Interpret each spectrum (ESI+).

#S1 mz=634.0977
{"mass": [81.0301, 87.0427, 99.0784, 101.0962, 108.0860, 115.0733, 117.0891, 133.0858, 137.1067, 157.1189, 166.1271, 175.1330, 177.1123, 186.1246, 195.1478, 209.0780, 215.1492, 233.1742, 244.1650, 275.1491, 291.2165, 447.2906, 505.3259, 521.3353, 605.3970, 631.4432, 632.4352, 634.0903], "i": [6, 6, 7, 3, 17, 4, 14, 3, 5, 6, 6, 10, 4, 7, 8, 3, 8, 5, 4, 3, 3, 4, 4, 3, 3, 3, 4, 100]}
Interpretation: Fragments with one fitting formula: 137.1067 C8H13N2+, 133.0858 C6H13O3+, 101.0962 C6H13O+. No formula scored well. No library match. tR 8.6 min.

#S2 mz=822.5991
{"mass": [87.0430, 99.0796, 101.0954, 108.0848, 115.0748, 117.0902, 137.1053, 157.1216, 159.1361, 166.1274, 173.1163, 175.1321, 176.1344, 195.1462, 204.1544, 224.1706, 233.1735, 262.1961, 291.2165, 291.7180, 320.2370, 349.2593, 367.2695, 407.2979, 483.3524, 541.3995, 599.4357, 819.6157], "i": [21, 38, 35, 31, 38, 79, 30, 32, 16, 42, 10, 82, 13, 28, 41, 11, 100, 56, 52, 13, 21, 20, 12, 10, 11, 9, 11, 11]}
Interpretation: Tentative composition C47H85NO8P+. tR 8.7 min.
Peaks: 87.0430 = C4H7O2+; 99.0796 = C6H11O+; 101.0954 = C6H13O+; 115.0748 = C6H11O2+; 117.0902 = C6H13O2+; 157.1216 = C9H17O2+; 173.1163 = C9H17O3+; 175.1321 = C9H19O3+; 233.1735 = C12H25O4+; 291.2165 = C15H31O5+; 320.2370 = C23H30N+; 349.2593 = C21H35NO3+•; 541.3995 = C31H58O5P+

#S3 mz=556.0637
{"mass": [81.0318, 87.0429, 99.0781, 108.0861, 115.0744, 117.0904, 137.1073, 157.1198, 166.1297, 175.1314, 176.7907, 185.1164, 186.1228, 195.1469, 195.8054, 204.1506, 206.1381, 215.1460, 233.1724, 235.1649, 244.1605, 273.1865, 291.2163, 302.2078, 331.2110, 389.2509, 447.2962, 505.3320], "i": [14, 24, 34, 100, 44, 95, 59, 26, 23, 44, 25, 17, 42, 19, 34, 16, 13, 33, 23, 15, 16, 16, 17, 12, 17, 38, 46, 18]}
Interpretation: Fragments with one fitting formula: 137.1073 C8H13N2+, 117.0904 C6H13O2+. No formula scored well. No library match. tR 8.7 min.

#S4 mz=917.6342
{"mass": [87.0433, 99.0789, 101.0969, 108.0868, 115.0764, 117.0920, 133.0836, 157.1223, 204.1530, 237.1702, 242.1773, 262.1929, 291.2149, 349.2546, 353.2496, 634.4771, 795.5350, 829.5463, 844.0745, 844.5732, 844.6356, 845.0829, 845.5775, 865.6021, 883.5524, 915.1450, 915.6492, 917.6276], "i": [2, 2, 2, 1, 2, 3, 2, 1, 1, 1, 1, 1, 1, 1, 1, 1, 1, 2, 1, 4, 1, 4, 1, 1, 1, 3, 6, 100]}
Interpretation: Fragments with one fitting formula: 157.1223 C9H17O2+, 87.0433 C4H7O2+. No formula scored well. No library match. tR 8.7 min.

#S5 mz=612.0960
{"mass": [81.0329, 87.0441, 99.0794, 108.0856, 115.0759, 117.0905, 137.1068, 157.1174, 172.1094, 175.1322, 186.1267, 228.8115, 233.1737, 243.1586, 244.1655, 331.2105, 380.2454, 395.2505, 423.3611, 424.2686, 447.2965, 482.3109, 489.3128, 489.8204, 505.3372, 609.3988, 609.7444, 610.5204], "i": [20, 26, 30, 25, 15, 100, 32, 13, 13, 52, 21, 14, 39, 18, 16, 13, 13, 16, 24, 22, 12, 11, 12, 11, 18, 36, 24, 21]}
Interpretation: Fragments with one fitting formula: 137.1068 C8H13N2+, 117.0905 C6H13O2+, 87.0441 C4H7O2+. Candidate ion formulas, none certain: C18H29N3NaO15P2+, score 0.11. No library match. tR 8.7 min.

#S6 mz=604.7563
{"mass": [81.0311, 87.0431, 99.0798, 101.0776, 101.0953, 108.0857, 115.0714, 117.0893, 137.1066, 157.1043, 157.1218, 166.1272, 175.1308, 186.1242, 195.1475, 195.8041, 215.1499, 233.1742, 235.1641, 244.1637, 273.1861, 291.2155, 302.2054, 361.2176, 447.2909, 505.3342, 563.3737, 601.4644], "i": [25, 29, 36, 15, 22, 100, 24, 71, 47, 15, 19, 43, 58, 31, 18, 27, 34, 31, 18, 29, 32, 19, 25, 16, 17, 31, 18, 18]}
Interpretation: Fragments with one fitting formula: 157.1218 C9H17O2+, 137.1066 C8H13N2+, 87.0431 C4H7O2+. No formula scored well. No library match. tR 8.7 min.

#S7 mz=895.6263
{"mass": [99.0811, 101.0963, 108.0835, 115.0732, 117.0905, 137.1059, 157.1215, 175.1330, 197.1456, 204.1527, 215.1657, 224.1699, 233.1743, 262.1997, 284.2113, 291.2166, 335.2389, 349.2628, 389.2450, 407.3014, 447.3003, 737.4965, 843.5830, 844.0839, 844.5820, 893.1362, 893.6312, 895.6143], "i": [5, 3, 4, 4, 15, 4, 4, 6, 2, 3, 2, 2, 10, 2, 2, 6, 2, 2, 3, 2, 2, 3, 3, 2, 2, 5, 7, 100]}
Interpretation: Fragments with one fitting formula: 117.0905 C6H13O2+, 101.0963 C6H13O+. No formula scored well. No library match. tR 8.7 min.

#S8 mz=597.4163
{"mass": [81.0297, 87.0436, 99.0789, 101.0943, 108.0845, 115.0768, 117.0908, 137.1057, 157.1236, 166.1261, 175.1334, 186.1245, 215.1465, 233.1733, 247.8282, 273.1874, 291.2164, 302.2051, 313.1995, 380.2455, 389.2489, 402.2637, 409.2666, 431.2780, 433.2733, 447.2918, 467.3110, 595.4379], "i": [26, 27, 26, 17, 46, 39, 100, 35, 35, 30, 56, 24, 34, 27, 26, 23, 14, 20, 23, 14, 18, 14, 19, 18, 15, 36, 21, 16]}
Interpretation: Fragments with one fitting formula: 117.0908 C6H13O2+, 87.0436 C4H7O2+. No formula scored well. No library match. tR 8.7 min.

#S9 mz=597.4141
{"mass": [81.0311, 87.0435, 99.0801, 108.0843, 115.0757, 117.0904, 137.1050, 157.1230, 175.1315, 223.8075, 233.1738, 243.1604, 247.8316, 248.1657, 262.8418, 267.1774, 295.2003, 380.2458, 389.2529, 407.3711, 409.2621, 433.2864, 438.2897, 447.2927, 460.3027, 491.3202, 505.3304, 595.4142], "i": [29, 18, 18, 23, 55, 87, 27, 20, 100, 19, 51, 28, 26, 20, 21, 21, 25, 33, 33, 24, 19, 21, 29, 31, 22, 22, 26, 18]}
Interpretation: Fragments with one fitting formula: 115.0757 C6H11O2+, 99.0801 C6H11O+, 87.0435 C4H7O2+. No formula scored well. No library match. tR 8.8 min.

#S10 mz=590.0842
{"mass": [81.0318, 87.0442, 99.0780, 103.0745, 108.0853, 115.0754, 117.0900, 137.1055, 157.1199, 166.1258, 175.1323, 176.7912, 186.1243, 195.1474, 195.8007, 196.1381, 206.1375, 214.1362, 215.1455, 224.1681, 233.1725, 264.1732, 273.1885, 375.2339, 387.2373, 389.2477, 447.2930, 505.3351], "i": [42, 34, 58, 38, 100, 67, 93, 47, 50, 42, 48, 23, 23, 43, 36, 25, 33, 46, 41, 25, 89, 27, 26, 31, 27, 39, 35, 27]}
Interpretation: Fragments with one fitting formula: 115.0754 C6H11O2+, 87.0442 C4H7O2+. No formula scored well. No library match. tR 8.8 min.

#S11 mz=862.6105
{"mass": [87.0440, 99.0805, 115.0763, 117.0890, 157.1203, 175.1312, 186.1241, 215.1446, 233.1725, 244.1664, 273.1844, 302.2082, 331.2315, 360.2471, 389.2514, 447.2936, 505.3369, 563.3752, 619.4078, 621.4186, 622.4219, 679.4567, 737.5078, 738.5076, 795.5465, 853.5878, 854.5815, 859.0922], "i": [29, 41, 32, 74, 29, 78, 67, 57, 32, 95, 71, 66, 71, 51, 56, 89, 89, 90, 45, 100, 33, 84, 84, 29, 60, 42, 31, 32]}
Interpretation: Fragments with one fitting formula: 99.0805 C6H11O+, 87.0440 C4H7O2+. No formula scored well. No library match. tR 8.8 min.

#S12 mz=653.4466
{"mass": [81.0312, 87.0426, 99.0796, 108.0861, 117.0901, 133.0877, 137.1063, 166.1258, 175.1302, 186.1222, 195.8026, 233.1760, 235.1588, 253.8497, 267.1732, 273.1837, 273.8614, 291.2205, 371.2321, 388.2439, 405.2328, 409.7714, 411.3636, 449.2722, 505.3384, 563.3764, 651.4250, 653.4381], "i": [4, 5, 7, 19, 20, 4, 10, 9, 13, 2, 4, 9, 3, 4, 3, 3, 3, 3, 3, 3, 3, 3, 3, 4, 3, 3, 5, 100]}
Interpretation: Fragments with one fitting formula: 137.1063 C8H13N2+. No formula scored well. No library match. tR 8.8 min.

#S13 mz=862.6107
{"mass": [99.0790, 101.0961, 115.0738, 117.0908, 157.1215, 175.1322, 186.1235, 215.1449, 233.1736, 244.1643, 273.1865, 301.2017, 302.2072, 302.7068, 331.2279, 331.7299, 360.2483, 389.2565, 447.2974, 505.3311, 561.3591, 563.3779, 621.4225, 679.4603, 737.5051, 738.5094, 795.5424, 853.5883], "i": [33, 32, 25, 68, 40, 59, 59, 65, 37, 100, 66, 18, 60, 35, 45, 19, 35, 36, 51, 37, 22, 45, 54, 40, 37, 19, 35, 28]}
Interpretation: Fragments with one fitting formula: 117.0908 C6H13O2+, 101.0961 C6H13O+. No formula scored well. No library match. tR 8.8 min.

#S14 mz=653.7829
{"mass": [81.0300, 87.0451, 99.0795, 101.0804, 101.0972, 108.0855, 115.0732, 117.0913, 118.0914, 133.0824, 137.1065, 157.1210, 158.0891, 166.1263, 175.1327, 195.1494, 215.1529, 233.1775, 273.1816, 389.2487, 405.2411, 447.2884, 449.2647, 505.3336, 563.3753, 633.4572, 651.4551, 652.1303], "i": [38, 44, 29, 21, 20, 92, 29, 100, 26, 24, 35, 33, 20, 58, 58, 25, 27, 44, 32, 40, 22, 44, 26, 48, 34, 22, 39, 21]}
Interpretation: Fragments with one fitting formula: 137.1065 C8H13N2+, 117.0913 C6H13O2+. No formula scored well. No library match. tR 8.8 min.

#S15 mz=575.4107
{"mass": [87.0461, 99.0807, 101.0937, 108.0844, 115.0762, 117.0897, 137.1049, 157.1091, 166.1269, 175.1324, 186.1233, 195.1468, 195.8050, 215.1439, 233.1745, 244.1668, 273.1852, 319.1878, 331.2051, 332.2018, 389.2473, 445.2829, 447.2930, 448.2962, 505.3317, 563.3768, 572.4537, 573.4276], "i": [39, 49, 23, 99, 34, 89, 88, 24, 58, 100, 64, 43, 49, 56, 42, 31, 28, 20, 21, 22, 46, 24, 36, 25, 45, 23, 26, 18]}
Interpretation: Fragments with one fitting formula: 99.0807 C6H11O+. No formula scored well. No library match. tR 8.8 min.

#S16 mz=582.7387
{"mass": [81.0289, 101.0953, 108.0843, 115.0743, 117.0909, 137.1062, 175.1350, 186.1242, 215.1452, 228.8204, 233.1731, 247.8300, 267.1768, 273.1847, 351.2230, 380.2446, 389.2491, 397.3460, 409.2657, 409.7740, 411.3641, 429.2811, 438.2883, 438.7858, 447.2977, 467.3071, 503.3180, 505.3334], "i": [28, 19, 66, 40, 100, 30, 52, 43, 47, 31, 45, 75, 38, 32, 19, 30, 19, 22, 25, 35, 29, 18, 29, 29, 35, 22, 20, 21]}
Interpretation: Fragments with one fitting formula: 137.1062 C8H13N2+, 117.0909 C6H13O2+. No formula scored well. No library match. tR 8.8 min.

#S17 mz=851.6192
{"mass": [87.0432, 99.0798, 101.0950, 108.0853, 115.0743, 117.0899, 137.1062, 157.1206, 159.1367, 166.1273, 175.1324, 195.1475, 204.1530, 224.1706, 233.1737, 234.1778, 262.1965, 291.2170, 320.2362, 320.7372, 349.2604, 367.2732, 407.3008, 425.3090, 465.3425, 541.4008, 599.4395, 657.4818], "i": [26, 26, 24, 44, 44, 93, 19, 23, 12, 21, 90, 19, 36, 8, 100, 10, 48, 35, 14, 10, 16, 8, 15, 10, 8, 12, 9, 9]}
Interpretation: Fragments with one fitting formula: 137.1062 C8H13N2+, 87.0432 C4H7O2+. No formula scored well. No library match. tR 8.8 min.

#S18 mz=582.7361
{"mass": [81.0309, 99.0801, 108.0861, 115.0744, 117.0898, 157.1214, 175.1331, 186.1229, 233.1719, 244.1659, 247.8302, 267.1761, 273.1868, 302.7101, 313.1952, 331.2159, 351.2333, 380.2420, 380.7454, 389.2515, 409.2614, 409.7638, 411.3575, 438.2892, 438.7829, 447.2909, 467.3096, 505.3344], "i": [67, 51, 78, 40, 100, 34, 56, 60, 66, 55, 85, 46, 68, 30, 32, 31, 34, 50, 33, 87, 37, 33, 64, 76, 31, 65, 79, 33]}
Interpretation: Fragments with one fitting formula: 99.0801 C6H11O+. No formula scored well. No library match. tR 8.8 min.

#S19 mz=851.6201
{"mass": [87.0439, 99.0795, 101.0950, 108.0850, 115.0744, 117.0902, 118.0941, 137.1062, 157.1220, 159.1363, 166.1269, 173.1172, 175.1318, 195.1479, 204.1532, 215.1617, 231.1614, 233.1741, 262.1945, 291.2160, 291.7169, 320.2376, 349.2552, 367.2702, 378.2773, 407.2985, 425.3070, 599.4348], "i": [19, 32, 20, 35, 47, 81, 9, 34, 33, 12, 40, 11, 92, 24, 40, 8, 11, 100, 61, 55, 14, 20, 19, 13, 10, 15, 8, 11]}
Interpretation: Fragments with one fitting formula: 173.1172 C9H17O3+, 157.1220 C9H17O2+, 137.1062 C8H13N2+, 87.0439 C4H7O2+. No formula scored well. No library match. tR 8.8 min.
